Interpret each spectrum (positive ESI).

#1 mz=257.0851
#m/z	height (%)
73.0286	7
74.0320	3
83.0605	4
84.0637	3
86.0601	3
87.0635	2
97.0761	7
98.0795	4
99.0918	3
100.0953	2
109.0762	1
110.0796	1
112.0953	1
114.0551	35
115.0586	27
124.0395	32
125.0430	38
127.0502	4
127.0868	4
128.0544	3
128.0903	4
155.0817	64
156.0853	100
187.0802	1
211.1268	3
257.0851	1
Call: Composition C11H14NO6+; not identified further. What was isolated is the M+1 isotope of that ion. The spectrum may be mixed. Elutes at 503 s. Collision energy 30.

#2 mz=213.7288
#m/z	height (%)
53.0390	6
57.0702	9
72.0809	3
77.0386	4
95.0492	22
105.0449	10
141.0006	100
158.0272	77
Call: Unknown. The spectrum may be mixed. Elutes at 333 s. Collision energy 30.

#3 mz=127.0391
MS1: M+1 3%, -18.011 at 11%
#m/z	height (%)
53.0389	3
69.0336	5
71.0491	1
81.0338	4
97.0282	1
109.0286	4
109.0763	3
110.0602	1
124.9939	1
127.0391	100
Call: Composition C6H7O3+; not identified further. A better scan would help confirm this. Elutes at 318 s. Collision energy 30.
Annotated peaks: 53.0389 C4H5+ loss of C2H2O3; 69.0336 C4H5O+ loss of C2H2O2; 71.0491 C4H7O+ loss of C2O2; 81.0338 C5H5O+ loss of CH2O2; 97.0282 C5H5O2+ loss of CH2O; 109.0286 C6H5O2+ loss of H2O; 127.0391 precursor

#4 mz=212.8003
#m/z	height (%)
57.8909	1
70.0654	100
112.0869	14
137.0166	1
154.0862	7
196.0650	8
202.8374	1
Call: Not annotated. Elutes at 396 s. Collision energy 30.

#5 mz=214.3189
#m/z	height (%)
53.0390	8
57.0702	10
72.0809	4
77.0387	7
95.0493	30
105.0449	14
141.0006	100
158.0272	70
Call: No confident match or formula. The spectrum may be mixed. Elutes at 302 s. Collision energy 30.

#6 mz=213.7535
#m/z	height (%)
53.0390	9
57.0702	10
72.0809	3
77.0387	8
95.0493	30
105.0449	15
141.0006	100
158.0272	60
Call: No annotation. The spectrum may be mixed. Elutes at 292 s. Collision energy 30.

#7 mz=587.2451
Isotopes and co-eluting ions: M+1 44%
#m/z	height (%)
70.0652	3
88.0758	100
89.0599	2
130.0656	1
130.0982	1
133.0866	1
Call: Fragments with one fitting formula: 88.0758 C4H10NO+. Ranked ion formulas (unconfirmed): C26H39N2O13+ (86% of fragment height). Elutes at 335 s. Collision energy 30.

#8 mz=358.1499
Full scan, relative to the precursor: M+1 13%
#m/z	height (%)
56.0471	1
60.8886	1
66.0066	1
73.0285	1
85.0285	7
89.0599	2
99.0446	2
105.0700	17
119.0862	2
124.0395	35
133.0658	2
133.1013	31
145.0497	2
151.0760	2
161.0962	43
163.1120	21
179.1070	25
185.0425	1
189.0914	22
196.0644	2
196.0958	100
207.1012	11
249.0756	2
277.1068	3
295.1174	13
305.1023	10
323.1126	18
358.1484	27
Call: Precursor loses H2O + NH3 to 323.1126, C6H10O5 to 196.0958. Fragments with one fitting formula: 163.1120 C11H15O+, 133.1013 C10H13+, 124.0395 C6H6NO2+, 105.0700 C8H9+, 85.0285 C4H5O2+. Elutes at 234 s. Collision energy 30.

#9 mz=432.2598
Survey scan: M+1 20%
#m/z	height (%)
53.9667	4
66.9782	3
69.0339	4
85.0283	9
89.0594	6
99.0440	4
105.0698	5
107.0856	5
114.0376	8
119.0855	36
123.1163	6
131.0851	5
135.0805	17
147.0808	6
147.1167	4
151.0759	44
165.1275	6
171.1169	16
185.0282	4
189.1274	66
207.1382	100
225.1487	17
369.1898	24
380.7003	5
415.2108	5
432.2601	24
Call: Ranked ion formulas (unconfirmed): C21H38NO8+ (78% of fragment height). Top candidate: [M+NH4]+ of C21H34O8. If C21H38NO8+: main product ions: 225.1487 C13H21O3+, 207.1382 C13H19O2+, 189.1274 C13H17O+, 171.1169 C13H15+, 165.1275 C11H17O+, 151.0759 C9H11O2+, 147.0808 C10H11O+, 135.0805 C9H11O+, 131.0851 C10H11+, 123.1163 C9H15+, 119.0855 C9H11+, 107.0856 C8H11+, 105.0698 C8H9+, 99.0440 C5H7O2+, 89.0594 C4H9O2+, 85.0283 C4H5O2+. Elutes at 231 s. Collision energy 30.

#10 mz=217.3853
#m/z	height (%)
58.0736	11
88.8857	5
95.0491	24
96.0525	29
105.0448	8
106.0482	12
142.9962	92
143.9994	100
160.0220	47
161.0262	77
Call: Not annotated. Elutes at 379 s. Collision energy 30.

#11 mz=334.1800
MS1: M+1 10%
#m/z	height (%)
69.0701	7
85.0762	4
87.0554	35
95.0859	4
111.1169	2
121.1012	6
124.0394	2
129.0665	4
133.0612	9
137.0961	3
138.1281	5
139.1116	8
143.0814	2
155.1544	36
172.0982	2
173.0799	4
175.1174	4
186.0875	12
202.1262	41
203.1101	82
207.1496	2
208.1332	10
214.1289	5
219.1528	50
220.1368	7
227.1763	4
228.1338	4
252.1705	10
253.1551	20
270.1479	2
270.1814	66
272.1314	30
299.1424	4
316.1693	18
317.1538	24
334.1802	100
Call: Precursor loses NH3 to 317.1538, H2O to 316.1693. Ranked ion formulas (unconfirmed): C14H28N3O4S+ (98% of fragment height). Top candidate: [M+H]+ of C14H27N3O4S. If C14H28N3O4S+: assigned ions: 317.1538 C14H25N2O4S+, 316.1693 C14H26N3O3S+, 299.1424 C14H23N2O3S+, 272.1314 C13H22NO3S+, 270.1814 C13H24N3O3+, 253.1551 C13H21N2O3+, 252.1705 C13H22N3O2+, 228.1338 C10H18N3O3+, 227.1763 C12H23N2O2+, 220.1368 C10H22NO2S+, 219.1528 C10H23N2OS+, 208.1332 C12H18NO2+, 203.1101 C10H19O2S+, 202.1262 C10H20NOS+, 186.0875 C7H12N3O3+, 155.1544 C9H19N2+, 139.1116 C9H15O+, 138.1281 C9H16N+, 133.0612 C4H9N2O3+, 129.0665 C5H9N2O2+, 121.1012 C9H13+, 95.0859 C7H11+, 87.0554 C3H7N2O+, 85.0762 C4H9N2+, 69.0701 C5H9+. Elutes at 450 s. Collision energy 30.

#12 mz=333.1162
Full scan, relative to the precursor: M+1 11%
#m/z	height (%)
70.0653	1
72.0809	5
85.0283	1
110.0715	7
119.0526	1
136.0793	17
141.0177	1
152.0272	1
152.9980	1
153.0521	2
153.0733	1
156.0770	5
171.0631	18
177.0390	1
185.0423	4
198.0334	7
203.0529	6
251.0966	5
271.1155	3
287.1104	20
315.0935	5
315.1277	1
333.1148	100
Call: C12H22NaO9+; most likely C12H22O9 as [M+Na]+. No structure assigned. A better scan would help confirm this. Elutes at 464 s. Collision energy 30.
Annotated peaks: 85.0283 C4H5O2+; 141.0177 C6H5O4+; 153.0521 C6H10NaO3+; 171.0631 C6H12NaO4+; 177.0390 C6H9O6+; 185.0423 C6H10NaO5+; 203.0529 C6H12NaO6+; 271.1155 C11H20NaO6+ loss of CH2O3; 287.1104 C11H20NaO7+ loss of CH2O2; 333.1148 precursor

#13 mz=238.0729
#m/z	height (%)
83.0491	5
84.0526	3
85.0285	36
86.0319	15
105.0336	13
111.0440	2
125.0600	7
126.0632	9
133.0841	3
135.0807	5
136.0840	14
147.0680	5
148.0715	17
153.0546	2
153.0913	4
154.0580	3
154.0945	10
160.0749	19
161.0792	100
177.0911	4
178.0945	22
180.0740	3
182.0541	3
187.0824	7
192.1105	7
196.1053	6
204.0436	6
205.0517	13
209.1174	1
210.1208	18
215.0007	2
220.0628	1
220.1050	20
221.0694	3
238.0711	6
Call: Composition C11H13N2O2S+; not identified further. What was isolated is the M+1 isotope of that ion. The spectrum may be mixed. Elutes at 361 s. Collision energy 30.

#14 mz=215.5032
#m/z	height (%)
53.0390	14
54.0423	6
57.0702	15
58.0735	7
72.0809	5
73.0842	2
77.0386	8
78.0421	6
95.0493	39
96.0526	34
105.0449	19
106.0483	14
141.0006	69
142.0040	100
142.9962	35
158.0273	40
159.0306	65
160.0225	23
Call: Unknown. The spectrum may be mixed. Elutes at 335 s. Collision energy 30.

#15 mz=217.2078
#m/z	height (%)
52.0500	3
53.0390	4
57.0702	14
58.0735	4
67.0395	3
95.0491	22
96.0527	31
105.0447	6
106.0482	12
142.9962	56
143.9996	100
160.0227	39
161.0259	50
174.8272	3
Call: Unassigned. Elutes at 374 s. Collision energy 30.

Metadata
Organism: Arabidopsis thaliana
Mass spectrometer: Thermo Q Exactive HF hybrid Orbitrap
This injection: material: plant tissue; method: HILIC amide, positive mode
Dataset: Arabidopsis Nit1 knockout metabolomics
